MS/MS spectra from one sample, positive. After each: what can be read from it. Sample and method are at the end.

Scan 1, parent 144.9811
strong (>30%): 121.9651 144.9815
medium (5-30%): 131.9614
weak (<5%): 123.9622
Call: Likely inorganic or metal-containing ion. RT 10.0 min.

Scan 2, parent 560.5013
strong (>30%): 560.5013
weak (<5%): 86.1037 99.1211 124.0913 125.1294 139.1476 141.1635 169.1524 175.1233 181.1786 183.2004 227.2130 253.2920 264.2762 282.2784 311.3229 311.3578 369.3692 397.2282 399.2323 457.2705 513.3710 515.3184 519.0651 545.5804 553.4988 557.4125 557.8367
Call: Tentative composition C36H66NO3+. A better scan would help confirm this. RT 9.9 min.

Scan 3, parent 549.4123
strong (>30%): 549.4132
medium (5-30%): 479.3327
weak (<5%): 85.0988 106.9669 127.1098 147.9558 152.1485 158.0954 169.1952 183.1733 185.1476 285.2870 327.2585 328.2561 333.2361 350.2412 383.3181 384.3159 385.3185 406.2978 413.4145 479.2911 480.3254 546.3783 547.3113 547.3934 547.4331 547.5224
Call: Tentative composition C31H58NaO6+. RT 9.8 min.

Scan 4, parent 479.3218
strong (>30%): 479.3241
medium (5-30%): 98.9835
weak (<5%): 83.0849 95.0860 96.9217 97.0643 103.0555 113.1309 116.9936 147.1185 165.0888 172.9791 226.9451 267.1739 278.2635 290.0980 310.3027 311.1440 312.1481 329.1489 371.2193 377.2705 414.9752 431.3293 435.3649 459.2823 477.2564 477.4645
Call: By mass alone: 95.0860 C7H11+, 83.0849 C6H11+. No formula scored well. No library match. RT 9.8 min.

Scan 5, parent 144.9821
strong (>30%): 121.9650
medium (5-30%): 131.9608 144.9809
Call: Likely inorganic or metal-containing ion. RT 9.8 min.

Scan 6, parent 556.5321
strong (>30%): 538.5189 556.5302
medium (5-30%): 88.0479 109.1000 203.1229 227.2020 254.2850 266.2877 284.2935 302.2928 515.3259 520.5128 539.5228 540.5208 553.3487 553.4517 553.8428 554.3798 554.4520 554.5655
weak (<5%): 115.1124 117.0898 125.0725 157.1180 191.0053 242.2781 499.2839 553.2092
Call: Tentatively the lipid Cer 34:0;O3 (C34H69NO4, [M+H]+). RT 9.8 min.
Peak assignments: 109.1000 = C8H13+; 117.0898 = C6H13O2+; 254.2850 = C17H36N+; 284.2935 = C18H38NO+; 538.5189 = C34H68NO3+ loss of H2O; 556.5302 = C34H70NO4+ precursor

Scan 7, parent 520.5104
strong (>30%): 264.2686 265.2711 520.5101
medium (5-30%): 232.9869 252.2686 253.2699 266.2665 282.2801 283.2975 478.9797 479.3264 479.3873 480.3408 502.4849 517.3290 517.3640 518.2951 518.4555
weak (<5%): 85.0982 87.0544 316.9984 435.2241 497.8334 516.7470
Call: The ion is C34H66NO2+. RT 9.9 min.

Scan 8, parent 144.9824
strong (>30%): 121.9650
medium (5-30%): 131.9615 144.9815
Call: Likely inorganic or metal-containing ion. RT 9.9 min.

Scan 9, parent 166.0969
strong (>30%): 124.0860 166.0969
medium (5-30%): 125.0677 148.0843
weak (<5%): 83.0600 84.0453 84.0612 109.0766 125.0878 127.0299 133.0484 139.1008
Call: Likely formula C8H11N3O ([M+H]+, ion C8H12N3O+). A better scan would help confirm this. RT 9.8 min.
Peak assignments: 83.0600 = C4H7N2+ loss of C4H5NO; 109.0766 = C6H9N2+ loss of C2H3NO; 124.0860 = C6H10N3+ loss of C2H2O; 166.0969 = C8H12N3O+ precursor
Ranked candidates for C8H11N3O [M+H]+: 6% CC(=O)Nc1cnc(C)nc1C (in silico); 5% N-(2,5-dimethylpyrimidin-4-yl)acetamide, CC(=O)Nc1nc(C)ncc1C (in silico); 5% N-(4,6-dimethylpyrimidin-2-yl)acetamide, CC(=O)Nc1nc(C)cc(C)n1; 5% 1-(4,6-dimethyl-1,3,5-triazin-2-yl)propan-2-one, CC(=O)Cc1nc(C)nc(C)n1; 79% not listed

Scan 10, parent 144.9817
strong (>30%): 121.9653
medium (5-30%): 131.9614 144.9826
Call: Likely inorganic or metal-containing ion. RT 9.8 min.

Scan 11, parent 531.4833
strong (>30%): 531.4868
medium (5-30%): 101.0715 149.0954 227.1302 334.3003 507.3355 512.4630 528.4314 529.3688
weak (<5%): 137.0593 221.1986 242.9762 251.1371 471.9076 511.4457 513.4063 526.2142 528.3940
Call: Tentative composition C32H64N2NaO2+. Another ion of the same compound would help confirm this. RT 9.8 min.

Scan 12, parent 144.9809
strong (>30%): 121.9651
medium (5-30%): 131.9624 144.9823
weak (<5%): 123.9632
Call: Likely inorganic or metal-containing ion. RT 9.9 min.

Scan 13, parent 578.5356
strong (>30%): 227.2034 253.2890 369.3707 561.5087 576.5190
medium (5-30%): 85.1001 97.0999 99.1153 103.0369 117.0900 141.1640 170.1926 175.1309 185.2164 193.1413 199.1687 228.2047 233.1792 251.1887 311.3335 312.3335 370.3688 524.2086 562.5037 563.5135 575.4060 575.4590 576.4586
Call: Losses from the precursor: NH3 to 561.5087. By mass alone: 141.1640 C10H21+, 97.0999 C7H13+, 85.1001 C6H13+. No formula scored well. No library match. RT 9.9 min.

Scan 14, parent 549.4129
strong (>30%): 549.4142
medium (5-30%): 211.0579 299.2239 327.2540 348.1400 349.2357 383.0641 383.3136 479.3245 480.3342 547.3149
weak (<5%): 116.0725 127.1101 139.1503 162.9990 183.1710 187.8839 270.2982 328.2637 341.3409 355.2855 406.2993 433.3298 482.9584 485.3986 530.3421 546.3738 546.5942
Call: Tentative composition C31H58NaO6+. A better scan would help confirm this. RT 9.8 min.

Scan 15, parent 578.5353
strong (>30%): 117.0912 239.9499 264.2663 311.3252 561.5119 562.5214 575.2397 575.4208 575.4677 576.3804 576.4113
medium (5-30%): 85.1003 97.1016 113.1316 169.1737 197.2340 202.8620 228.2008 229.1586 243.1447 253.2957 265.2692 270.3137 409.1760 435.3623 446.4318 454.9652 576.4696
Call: By mass alone: 117.0912 C6H13O2+, 113.1316 C8H17+, 97.1016 C7H13+, 85.1003 C6H13+. No formula scored well. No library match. RT 9.9 min.

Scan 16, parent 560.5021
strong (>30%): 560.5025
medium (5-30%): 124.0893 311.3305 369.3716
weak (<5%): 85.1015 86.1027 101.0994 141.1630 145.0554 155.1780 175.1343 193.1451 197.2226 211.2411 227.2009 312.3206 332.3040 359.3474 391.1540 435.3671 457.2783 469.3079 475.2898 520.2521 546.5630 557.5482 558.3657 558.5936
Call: The ion is C36H66NO3+. A better scan would help confirm this. RT 9.9 min.

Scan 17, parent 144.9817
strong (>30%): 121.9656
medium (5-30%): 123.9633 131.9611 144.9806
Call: Likely inorganic or metal-containing ion. RT 9.8 min.

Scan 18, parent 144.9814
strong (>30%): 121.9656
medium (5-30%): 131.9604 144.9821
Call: Likely inorganic or metal-containing ion. RT 10.0 min.

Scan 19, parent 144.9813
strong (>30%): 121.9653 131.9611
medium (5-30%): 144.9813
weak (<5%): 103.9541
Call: Likely inorganic or metal-containing ion. RT 9.8 min.

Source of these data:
Organism: Homo sapiens
Mass spectrometer: maXis impact HD
Extract: 90% ethanol-water
Material: stool (fecal swab)
Method: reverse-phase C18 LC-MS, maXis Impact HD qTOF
Project: American Gut Phase 1 - Metabolomics
